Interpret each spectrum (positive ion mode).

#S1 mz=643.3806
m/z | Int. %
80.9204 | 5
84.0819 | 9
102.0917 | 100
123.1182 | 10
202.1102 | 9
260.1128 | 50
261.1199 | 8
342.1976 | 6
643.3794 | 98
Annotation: By mass alone: 123.1182 C9H15+, 84.0819 C5H10N+. Elutes at 127 s.

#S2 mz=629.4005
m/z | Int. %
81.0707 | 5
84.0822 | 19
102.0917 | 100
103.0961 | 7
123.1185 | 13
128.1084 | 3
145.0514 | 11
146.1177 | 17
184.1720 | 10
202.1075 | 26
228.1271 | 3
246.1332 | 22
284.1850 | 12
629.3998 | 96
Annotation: Ion formula probably C32H57N2O10+. (p = 0.60). Elutes at 126 s.
Structure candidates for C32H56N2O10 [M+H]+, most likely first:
14% CC1(C)CC(OC(=O)CCC(=O)OCCOC(=O)CCC(=O)OC2CC(C)(C)N(CCO)C(C)(C)C2)CC(C)(C)N1CCO (in silico)
86% something else
Fragment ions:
81.0707 C6H9+
84.0822 C5H10N+
102.0917 C5H12NO+
146.1177 C7H16NO2+
202.1075 C9H16NO4+
246.1332 C11H20NO5+
284.1850 C15H26NO4+
629.3998 C32H57N2O10+ precursor

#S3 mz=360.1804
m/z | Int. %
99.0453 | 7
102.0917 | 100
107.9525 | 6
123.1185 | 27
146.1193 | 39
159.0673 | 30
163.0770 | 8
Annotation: Ion formula probably C20H26NO5+. This scan alone may not settle the call. (p = 0.89). Elutes at 128 s.
Fragment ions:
99.0453 C5H7O2+
159.0673 C10H9NO+•
163.0770 C10H11O2+

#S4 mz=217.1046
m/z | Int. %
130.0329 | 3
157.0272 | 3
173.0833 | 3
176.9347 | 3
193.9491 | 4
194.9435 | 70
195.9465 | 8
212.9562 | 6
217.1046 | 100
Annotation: Reads as inorganic or metal-containing ion. (p = 0.80). Elutes at 124 s.

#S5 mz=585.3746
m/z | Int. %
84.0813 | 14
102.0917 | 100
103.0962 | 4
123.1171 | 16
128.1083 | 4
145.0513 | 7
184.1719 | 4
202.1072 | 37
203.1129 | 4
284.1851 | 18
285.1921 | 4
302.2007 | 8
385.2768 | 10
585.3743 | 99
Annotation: Ion formula probably C30H53N2O9+. (p = 0.69). Elutes at 126 s.
Structure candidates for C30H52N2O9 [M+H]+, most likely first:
10% CC1(C)CC(OC(=O)CCC(=O)OC2CC(C)(C)N(CCOC(=O)CCC(=O)O)C(C)(C)C2)CC(C)(C)N1CCO (in silico)
90% something else
Fragment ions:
84.0813 C5H10N+
102.0917 C5H12NO+
123.1171 C9H15+
128.1083 C7H14NO+
202.1072 C9H16NO4+
284.1851 C15H26NO4+
585.3743 C30H53N2O9+ precursor

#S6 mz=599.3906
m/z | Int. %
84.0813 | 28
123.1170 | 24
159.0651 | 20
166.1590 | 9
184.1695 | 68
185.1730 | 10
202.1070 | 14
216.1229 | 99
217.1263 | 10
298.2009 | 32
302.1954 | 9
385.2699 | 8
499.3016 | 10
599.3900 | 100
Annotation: Ion formula probably C31H55N2O9+. (p = 0.67). Elutes at 127 s.
Fragment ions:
84.0813 C5H10N+
123.1170 C9H15+
159.0651 C7H11O4+
166.1590 C11H20N+
184.1695 C11H22NO+
202.1070 C9H16NO4+
216.1229 C10H18NO4+
298.2009 C16H28NO4+
302.1954 C15H28NO5+
385.2699 C20H37N2O5+
499.3016 C25H43N2O8+
599.3900 C31H55N2O9+ precursor

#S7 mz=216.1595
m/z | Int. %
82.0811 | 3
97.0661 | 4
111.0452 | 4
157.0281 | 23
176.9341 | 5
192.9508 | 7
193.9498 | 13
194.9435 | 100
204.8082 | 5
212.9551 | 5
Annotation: The ion is C11H22NO3+. This scan alone may not settle the call. Some main peaks are unassigned, so the spectrum may be mixed. Elutes at 124 s.

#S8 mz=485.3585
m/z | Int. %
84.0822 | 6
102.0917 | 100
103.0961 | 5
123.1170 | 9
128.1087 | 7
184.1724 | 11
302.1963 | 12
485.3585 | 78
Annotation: Likely CC1(C)CC(OC(=O)CCC(=O)OC2CC(C)(C)N(CCO)C(C)(C)C2)CC(C)(C)N1CCO (C26H48N2O6, [M+H]+). (p = 0.72). Elutes at 127 s.
Structure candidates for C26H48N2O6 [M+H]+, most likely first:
72% CC1(C)CC(OC(=O)CCC(=O)OC2CC(C)(C)N(CCO)C(C)(C)C2)CC(C)(C)N1CCO
4% CCON1C(C)(C)CC(OC(=O)CCC(=O)OC2CC(C)(C)N(OCC)C(C)(C)C2)CC1(C)C
24% something else
Fragment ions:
84.0822 C5H10N+ tetrahydropyridinium (piperidine type)
102.0917 C5H12NO+
123.1170 C9H15+
302.1963 C15H28NO5+
485.3585 C26H49N2O6+ precursor

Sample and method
Listed for the study as a whole: Homo sapiens, environmental samples
Acquired on: Orbitrap (Q-Exactive)
Study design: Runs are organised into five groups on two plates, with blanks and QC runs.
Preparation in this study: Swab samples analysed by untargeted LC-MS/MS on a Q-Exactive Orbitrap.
Material: swab
MassIVE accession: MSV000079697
